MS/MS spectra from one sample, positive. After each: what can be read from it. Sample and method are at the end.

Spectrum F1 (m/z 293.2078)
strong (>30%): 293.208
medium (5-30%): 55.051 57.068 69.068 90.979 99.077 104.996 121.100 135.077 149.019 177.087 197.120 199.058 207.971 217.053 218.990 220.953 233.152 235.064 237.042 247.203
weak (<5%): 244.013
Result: Precursor loses CH2O2 to 247.203. Elutes at 15.8 min.

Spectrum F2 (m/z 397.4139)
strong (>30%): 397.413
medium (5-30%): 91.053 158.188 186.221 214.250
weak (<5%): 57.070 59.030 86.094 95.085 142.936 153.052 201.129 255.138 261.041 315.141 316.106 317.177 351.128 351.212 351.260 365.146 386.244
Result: Best ion formula, uncertain: C25H53N2O+. This scan alone may not settle the call. Elutes at 15.8 min.

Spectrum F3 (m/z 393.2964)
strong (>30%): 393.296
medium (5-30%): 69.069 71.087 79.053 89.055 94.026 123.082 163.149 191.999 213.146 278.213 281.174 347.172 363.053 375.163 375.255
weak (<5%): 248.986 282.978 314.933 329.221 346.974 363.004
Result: Ion formula C22H42NaO4+; adduct and structure open. This ion alone may not settle the call. Elutes at 15.8 min.

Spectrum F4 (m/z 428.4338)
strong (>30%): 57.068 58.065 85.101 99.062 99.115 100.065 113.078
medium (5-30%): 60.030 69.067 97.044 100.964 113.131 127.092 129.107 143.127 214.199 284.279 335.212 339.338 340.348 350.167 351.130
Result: Unknown. Elutes at 15.9 min.

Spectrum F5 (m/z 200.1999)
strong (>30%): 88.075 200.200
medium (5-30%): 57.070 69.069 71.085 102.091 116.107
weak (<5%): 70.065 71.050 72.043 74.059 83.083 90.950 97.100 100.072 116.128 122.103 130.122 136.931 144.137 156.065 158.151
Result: Likely Dodecanamide, CCCCCCCCCCCC(N)=O or a close isomer (C12H25NO, [M+H]+). Class: Fatty Acyls. Confidence 0.74. Elutes at 15.9 min.
Candidates for C12H25NO [M+H]+, with the chance of each: Dodecanamide, CCCCCCCCCCCC(N)=O, p=0.74 | none of these, p=0.26
Peaks: 200.200 = C12H26NO+ (precursor) | 144.137 = C8H18NO+ loss of C4H8 | 130.122 = C7H16NO+ loss of C5H10 | 116.107 = C6H14NO+ loss of C6H12 | 102.091 = C5H12NO+ loss of C7H14 | 88.075 = C4H10NO+ loss of C8H16 | 74.059 = C3H8NO+ loss of C9H18 | 72.043 = C3H6NO+ loss of C9H20 | 71.085 = C5H11+ loss of C7H15NO | 71.050 = C4H7O+ loss of C8H19N | 70.065 = C4H8N+ loss of C8H18O | 69.069 = C5H9+ loss of C7H17NO | 57.070 = C4H9+ loss of C8H17NO

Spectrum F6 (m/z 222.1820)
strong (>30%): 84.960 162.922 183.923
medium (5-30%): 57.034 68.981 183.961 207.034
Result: Ion formula C12H25NNaO+; adduct and structure open. This ion alone may not settle the call. Much of the strong signal is not assigned to this ion. Elutes at 15.9 min.

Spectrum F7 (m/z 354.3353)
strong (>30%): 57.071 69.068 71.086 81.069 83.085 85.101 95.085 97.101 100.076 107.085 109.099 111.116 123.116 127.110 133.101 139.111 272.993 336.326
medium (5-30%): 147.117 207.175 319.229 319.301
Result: Best ion formula, uncertain: C22H44NO2+. Confidence 0.68. Elutes at 15.9 min.
Peaks: 336.326 = C22H42NO+ loss of H2O | 319.301 = C22H39O+ loss of H2O + NH3 | 147.117 = C11H15+ | 139.111 = C9H15O+ | 133.101 = C10H13+ | 127.110 = C8H15O+ | 123.116 = C9H15+ | 111.116 = C8H15+ | 107.085 = C8H11+ | 100.076 = C5H10NO+ | 97.101 = C7H13+ | 95.085 = C7H11+ | 85.101 = C6H13+ | 83.085 = C6H11+ | 81.069 = C6H9+ | 71.086 = C5H11+ | 69.068 = C5H9+ | 57.071 = C4H9+

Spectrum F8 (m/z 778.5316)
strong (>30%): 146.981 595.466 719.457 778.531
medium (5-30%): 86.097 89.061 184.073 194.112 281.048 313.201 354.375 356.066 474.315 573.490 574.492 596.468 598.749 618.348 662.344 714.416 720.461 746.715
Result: Probably PC 34:3, C42H78NO8P, as [M+Na]+. Confidence 0.75. Elutes at 15.9 min.
Peaks: 778.531 = C42H78NNaO8P+ (precursor) | 719.457 = C39H69NaO8P+ loss of C3H9N | 354.375 = C23H48NO+ | 146.981 = C2H5NaO4P+ | 86.097 = C5H12N+

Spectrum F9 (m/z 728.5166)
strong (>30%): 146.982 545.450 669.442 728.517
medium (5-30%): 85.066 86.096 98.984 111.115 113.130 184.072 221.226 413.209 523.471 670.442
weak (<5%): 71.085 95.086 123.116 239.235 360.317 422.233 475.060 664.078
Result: C38H76NNaO8P+; most likely C38H76NO8P as [M+Na]+. No structure assigned. Class: Glycerophospholipids. Confidence 0.72. Elutes at 15.9 min.
Peaks: 728.517 = C38H76NNaO8P+ (precursor) | 670.442 = C34H66NNaO8P+ loss of C4H10 | 669.442 = C35H67NaO8P+ loss of C3H9N | 422.233 = C19H37NO7P+ | 413.209 = C19H35NaO6P+ | 239.235 = C16H31O+ | 146.982 = C2H5NaO4P+ | 111.115 = C8H15+ | 95.086 = C7H11+ | 86.096 = C5H12N+ | 85.066 = C5H9O+

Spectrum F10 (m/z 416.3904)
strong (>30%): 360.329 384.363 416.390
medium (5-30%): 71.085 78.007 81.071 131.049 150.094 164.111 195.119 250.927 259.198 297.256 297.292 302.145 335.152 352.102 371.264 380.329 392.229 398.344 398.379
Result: Best ion formula, uncertain: C28H50NO+. Elutes at 15.9 min.

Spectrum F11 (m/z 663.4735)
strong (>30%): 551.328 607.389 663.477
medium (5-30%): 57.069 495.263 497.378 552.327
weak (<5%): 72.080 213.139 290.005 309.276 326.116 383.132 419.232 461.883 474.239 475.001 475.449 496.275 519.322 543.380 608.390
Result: Unknown. Elutes at 15.9 min.

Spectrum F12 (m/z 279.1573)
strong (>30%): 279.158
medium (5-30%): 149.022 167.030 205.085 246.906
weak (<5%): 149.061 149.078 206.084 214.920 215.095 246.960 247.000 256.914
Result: [M+H]+ of C16H22O4; best candidate, uncertain: MEHP, CCCCC(CC)COC(=O)c1ccccc1C(=O)O. Class: Benzene and substituted derivatives. This scan alone may not settle the call. Confidence 0.55. Elutes at 16.0 min.
Candidates for C16H22O4 [M+H]+, with the chance of each: MEHP, CCCCC(CC)COC(=O)c1ccccc1C(=O)O, p=0.55 | Octyl hydrogen phthalate, CCCCCCCCOC(=O)c1ccccc1C(=O)O, p=0.03 | none of these, p=0.42
Peaks: 279.158 = C16H23O4+ (precursor) | 205.085 = C12H13O3+ loss of C4H10O | 149.061 = C9H9O2+ loss of C7H14O2 | 149.022 = C8H5O3+ loss of C8H18O

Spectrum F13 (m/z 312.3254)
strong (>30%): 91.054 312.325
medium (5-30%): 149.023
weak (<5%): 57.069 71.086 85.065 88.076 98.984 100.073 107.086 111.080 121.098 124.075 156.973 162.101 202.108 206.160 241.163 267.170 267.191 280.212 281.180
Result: Best ion formula, uncertain: C20H42NO+. Elutes at 16.0 min.

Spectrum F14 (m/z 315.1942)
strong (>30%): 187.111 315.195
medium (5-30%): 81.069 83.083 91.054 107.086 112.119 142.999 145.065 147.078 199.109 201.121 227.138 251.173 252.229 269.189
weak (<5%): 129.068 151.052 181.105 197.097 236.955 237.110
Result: Tentatively CC(C)c1ccc2c(c1)C(=O)CC1C(C)(C(=O)O)CCCC21C or a related isomer (C20H26O3, [M+H]+). Class: Prenol lipids. Confidence 0.58. Elutes at 16.0 min.
Candidates for C20H26O3 [M+H]+, with the chance of each: CC(C)c1ccc2c(c1)C(=O)CC1C(C)(C(=O)O)CCCC21C, p=0.43 | none of these, p=0.57
Peaks: 315.195 = C20H27O3+ (precursor) | 269.189 = C19H25O+ loss of CH2O2 | 199.109 = C14H15O+ loss of C6H12O2 | 197.097 = C14H13O+ loss of C6H14O2 | 187.111 = C13H15O+ loss of C7H12O2 | 145.065 = C10H9O+ loss of C10H18O2 | 107.086 = C8H11+ | 91.054 = C7H7+ | 81.069 = C6H9+

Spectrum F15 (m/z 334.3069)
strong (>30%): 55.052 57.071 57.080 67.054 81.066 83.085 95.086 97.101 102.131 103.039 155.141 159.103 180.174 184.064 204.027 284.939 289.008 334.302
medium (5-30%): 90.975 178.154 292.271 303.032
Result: Best ion formula, uncertain: C20H41NNaO+. This ion alone may not settle the call. Much of the strong signal is not assigned to this ion. Elutes at 16.0 min.

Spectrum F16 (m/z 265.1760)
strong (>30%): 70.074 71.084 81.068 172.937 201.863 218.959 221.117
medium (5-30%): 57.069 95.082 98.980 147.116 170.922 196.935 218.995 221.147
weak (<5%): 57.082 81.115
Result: No annotation. Elutes at 16.1 min.

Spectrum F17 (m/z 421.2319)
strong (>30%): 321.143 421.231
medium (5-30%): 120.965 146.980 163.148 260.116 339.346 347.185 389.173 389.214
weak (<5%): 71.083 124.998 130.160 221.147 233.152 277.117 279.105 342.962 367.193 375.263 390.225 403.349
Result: [M+Na]+ of C18H39O7P; best candidate, uncertain: Tri(butoxyethyl)phosphate, CCCCOCCOP(=O)(OCCOCCCC)OCCOCCCC. Class: Organic phosphoric acids and derivatives. Confidence 0.58. Elutes at 16.1 min.
Candidates for C18H39O7P [M+Na]+, with the chance of each: Tri(butoxyethyl)phosphate, CCCCOCCOP(=O)(OCCOCCCC)OCCOCCCC, p=0.62 | none of these, p=0.38
Peaks: 421.231 = C18H39NaO7P+ (precursor) | 321.143 = C12H27NaO6P+ loss of C6H12O | 277.117 = C10H23NaO5P+ loss of C8H16O2 | 233.152 = C15H21O2+ loss of C3H18NaO5P | 146.980 = C2H5NaO4P+

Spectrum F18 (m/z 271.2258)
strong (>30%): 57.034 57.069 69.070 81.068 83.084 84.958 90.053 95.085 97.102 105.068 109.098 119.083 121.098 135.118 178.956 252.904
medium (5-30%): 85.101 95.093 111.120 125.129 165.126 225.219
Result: C16H31O3+; most likely C16H30O3 as [M+H]+. No structure assigned. This scan alone may not settle the call. Confidence 0.78. Elutes at 16.1 min.
Peaks: 225.219 = C15H29O+ loss of CH2O2 | 135.118 = C10H15+ loss of C6H16O3 | 105.068 = C8H9+ loss of C8H22O3 | 97.102 = C7H13+ loss of C9H18O3 | 95.085 = C7H11+ loss of C9H20O3 | 85.101 = C6H13+ loss of C10H18O3 | 83.084 = C6H11+ loss of C10H20O3 | 81.068 = C6H9+ loss of C10H22O3 | 69.070 = C5H9+ | 57.069 = C4H9+ | 57.034 = C3H5O+

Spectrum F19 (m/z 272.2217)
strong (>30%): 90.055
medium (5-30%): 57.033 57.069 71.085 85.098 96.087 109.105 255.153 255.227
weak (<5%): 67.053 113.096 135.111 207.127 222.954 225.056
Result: C15H30NO3+; most likely C15H29NO3 as [M+H]+. No structure assigned. Class: Carboxylic acids and derivatives. This scan alone may not settle the call. Confidence 0.91. Elutes at 16.1 min.
Candidates for C15H29NO3 [M+H]+, with the chance of each: 2-(dodecanoylamino)propanoic acid, CCCCCCCCCCCC(=O)NC(C)C(=O)O, p=0.16 | N-Dodecanoyl-N-methylglycine, CCCCCCCCCCCC(=O)N(C)CC(=O)O, p=0.09 | none of these, p=0.75
Peaks: 90.055 = C3H8NO2+ loss of C12H22O | 71.085 = C5H11+ | 67.053 = C5H7+ | 57.069 = C4H9+ | 57.033 = C3H5O+

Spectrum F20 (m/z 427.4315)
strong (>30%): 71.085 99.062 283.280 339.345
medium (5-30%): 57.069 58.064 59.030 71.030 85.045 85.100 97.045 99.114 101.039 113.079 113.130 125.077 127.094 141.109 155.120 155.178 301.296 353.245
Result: Unknown. Elutes at 16.2 min.

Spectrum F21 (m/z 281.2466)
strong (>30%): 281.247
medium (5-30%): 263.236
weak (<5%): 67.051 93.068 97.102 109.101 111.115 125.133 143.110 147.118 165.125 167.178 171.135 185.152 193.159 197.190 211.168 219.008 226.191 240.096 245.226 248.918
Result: C18H33O2+; most likely C18H32O2 as [M+H]+. No structure assigned. Confidence 0.79. Elutes at 16.2 min.
Peaks: 281.247 = C18H33O2+ (precursor) | 263.236 = C18H31O+ loss of H2O | 245.226 = C18H29+ loss of 2 H2O | 211.168 = C13H23O2+ loss of C5H10 | 197.190 = C13H25O+ loss of C5H8O | 193.159 = C13H21O+ loss of C5H12O | 185.152 = C11H21O2+ loss of C7H12 | 167.178 = C12H23+ loss of C6H10O2 | 147.118 = C11H15+ loss of C7H18O2 | 125.133 = C9H17+ loss of C9H16O2 | 109.101 = C8H13+ loss of C10H20O2 | 97.102 = C7H13+ loss of C11H20O2 | 93.068 = C7H9+ loss of C11H24O2

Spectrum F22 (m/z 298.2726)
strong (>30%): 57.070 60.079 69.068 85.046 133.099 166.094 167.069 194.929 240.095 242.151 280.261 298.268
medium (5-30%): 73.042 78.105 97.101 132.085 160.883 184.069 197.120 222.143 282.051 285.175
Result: Precursor loses H2O to 280.261. Elutes at 16.2 min.

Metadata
Instrument: 6545 Q-TOF LC/MS
Sample metadata: run type: blank
Project: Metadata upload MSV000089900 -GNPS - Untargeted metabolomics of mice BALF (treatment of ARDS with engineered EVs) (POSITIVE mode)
